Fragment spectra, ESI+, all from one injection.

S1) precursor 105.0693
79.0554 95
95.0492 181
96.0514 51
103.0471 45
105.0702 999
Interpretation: The ion is C8H9+. This scan alone may not settle the call. Elutes at 3.3 min.

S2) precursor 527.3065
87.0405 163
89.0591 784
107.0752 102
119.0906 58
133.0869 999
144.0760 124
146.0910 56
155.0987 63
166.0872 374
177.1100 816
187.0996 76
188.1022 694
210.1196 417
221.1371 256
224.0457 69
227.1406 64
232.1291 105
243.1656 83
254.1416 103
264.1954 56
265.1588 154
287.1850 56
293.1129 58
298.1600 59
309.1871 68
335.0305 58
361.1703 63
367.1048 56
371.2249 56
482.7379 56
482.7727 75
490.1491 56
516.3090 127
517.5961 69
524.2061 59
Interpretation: Ion formula probably C24H47O12+. This scan alone may not settle the call. Some main peaks are unassigned, so the spectrum may be mixed. Elutes at 3.3 min.

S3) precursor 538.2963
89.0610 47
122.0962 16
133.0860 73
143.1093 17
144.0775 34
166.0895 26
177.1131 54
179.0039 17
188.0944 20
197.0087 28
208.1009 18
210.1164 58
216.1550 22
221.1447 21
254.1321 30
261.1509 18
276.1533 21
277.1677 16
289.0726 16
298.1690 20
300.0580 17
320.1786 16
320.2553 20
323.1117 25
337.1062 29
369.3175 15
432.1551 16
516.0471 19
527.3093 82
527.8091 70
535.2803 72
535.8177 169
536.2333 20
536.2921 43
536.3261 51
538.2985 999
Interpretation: Ion formula probably C26H45NNaO9+. This ion alone may not settle the call. Elutes at 3.3 min.

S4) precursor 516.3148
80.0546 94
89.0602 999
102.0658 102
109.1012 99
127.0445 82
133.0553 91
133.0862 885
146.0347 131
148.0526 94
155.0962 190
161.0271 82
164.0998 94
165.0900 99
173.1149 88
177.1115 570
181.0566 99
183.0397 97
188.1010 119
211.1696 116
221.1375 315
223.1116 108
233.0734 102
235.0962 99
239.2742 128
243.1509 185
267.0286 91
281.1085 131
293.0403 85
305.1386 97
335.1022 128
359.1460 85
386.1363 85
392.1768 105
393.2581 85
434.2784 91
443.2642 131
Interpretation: Ion formula probably C26H46NO9+. This scan alone may not settle the call. (p = 0.81). Elutes at 3.3 min.
Peak formulas, by exact mass: 89.0602 = C4H9O2+; 109.1012 = C8H13+; 133.0862 = C6H13O3+; 165.0900 = C10H13O2+; 177.1115 = C8H17O4+; 211.1696 = C13H23O2+; 221.1375 = C10H21O5+; 223.1116 = C16H15O+; 235.0962 = C13H15O4+; 443.2642 = C23H39O8+ (C3H7NO lost)

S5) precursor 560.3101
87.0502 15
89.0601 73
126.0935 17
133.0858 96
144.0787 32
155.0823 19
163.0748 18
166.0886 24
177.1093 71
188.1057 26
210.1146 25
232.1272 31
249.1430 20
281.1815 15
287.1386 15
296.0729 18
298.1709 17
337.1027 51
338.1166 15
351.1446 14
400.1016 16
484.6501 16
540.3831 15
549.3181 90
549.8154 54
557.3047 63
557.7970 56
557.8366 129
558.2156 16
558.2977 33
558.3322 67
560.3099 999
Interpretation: By mass alone: 133.0858 C6H13O3+, 89.0601 C4H9O2+. Possible markers: 133.0858 (polyethylene glycol unit), 89.0601 (polyethylene glycol unit). Elutes at 3.4 min.

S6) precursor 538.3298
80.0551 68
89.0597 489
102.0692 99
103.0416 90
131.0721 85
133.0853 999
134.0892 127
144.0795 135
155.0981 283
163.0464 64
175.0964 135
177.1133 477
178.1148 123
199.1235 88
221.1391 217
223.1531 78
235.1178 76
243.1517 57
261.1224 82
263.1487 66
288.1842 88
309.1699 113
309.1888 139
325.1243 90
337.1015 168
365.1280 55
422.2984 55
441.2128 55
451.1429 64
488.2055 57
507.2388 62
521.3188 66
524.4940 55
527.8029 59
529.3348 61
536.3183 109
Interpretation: By mass alone: 144.0795 C10H10N+, 89.0597 C4H9O2+. Possible markers: 89.0597 (polyethylene glycol unit). Elutes at 3.4 min.

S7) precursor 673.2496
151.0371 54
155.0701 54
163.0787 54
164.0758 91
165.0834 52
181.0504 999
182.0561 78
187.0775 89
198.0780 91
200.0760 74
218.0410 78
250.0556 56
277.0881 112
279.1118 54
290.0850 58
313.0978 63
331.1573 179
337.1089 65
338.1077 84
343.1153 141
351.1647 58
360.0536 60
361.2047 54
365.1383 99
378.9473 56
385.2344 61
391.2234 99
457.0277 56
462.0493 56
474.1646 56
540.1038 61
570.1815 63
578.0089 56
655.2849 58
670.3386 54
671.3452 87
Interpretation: Ion formula probably C34H41O14+. This scan alone may not settle the call. Elutes at 3.4 min.

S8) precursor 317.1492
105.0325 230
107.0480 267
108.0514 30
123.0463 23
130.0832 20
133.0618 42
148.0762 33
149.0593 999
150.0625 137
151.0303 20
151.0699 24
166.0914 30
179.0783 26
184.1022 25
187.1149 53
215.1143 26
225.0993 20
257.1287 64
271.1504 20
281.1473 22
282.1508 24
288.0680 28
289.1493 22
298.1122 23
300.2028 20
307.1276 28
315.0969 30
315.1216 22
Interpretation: Likely formula C17H20N2O4 ([M+H]+, ion C17H21N2O4+). (p = 0.83). Elutes at 3.4 min.
Peak formulas, by exact mass: 105.0325 = C7H5O+; 107.0480 = C7H7O+; 149.0593 = C9H9O2+; 257.1287 = C15H17N2O2+ (C2H4O2 lost)

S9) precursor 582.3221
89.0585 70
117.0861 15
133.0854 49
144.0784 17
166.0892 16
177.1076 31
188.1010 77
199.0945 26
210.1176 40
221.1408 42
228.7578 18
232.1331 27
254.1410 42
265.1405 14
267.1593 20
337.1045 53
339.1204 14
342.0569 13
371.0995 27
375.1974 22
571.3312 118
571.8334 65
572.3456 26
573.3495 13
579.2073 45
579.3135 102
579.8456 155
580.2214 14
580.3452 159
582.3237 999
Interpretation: Ion formula probably C28H49NNaO10+. This ion alone may not settle the call. Elutes at 3.4 min.

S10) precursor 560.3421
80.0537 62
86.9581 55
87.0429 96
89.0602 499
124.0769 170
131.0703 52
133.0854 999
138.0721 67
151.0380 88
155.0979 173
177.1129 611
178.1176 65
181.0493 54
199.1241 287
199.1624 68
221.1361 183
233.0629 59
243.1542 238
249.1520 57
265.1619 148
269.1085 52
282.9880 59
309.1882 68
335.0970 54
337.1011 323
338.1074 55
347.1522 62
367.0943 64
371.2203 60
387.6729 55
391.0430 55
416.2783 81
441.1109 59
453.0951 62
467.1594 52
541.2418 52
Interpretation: Ion formula probably C28H50NO10+. This scan alone may not settle the call. Elutes at 3.4 min.

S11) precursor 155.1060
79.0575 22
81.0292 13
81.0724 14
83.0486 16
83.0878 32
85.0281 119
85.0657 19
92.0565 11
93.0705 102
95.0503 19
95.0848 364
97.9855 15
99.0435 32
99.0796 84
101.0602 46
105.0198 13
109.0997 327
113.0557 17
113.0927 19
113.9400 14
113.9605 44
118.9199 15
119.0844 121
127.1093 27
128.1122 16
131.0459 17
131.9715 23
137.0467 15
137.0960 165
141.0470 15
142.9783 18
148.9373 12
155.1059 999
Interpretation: Likely formula C9H14O2 ([M+H]+, ion C9H15O2+). This scan alone may not settle the call. (p = 0.93). Elutes at 3.4 min.
Peak formulas, by exact mass: 83.0486 = C5H7O+ (C4H8O lost); 85.0281 = C4H5O2+ (C5H10 lost); 95.0848 = C7H11+ (C2H4O2 lost); 99.0435 = C5H7O2+ (C4H8 lost); 99.0796 = C6H11O+ (C3H4O lost); 101.0602 = C5H9O2+ (C4H6 lost); 119.0844 = C9H11+ (2 H2O lost); 137.0960 = C9H13O+ (H2O lost); 155.1059 = precursor

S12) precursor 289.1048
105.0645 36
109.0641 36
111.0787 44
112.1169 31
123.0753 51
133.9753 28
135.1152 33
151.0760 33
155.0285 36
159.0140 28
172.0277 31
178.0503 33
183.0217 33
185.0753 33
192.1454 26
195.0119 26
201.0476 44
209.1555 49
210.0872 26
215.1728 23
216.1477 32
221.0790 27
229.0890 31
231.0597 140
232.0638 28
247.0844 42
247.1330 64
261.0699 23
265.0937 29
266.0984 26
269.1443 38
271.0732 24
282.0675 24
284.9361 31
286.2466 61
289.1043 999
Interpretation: Ion formula probably C14H18NaO5+. This scan alone may not settle the call. Elutes at 3.4 min.

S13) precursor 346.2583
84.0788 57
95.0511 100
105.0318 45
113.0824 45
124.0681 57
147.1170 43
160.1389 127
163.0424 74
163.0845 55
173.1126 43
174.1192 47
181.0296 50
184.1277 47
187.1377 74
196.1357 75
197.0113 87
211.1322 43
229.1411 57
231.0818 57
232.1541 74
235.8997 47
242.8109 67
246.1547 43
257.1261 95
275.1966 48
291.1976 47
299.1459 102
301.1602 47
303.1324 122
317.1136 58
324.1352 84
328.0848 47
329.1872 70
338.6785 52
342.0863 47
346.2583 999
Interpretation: Ion formula probably C18H36NO5+. This scan alone may not settle the call. Elutes at 3.5 min.

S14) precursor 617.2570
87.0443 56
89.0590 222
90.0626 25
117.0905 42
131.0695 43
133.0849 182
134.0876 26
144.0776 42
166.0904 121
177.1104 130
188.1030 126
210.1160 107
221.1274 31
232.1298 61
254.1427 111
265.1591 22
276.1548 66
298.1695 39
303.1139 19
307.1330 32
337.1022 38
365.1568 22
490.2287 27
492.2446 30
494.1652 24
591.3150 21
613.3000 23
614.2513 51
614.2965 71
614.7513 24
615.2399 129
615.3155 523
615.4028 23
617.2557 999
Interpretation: Ion formula probably C30H42NaO12+. This scan alone may not settle the call. Elutes at 3.5 min.

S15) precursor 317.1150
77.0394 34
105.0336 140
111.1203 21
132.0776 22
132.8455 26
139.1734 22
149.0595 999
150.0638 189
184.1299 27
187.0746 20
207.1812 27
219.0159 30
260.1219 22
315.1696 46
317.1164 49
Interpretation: Likely formula C15H21ClO5 ([M+H]+, ion C15H22ClO5+). This scan alone may not settle the call. (p = 0.79). Elutes at 3.5 min.
Chance of each structure for C15H21ClO5 [M+H]+: 2-[2-[2-(2-chloroethoxy)ethoxy]ethoxy]ethyl benzoate, O=C(OCCOCCOCCOCCCl)c1ccccc1 (in silico), p=0.10; not listed, p=0.90
Peak formulas, by exact mass: 105.0336 = C7H5O+; 149.0595 = C9H9O2+; 317.1164 = precursor

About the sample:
Sample origin: Homo sapiens
Instrument: maXis
Study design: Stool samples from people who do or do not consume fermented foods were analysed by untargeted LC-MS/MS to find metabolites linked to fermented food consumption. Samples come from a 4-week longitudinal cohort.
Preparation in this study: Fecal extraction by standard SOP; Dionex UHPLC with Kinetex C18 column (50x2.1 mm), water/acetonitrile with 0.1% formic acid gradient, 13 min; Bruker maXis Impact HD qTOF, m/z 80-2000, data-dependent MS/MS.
Run details: material: feces
Dataset: Danone fermentation study
Keywords: fecal, fermentation, fermented foods
MassIVE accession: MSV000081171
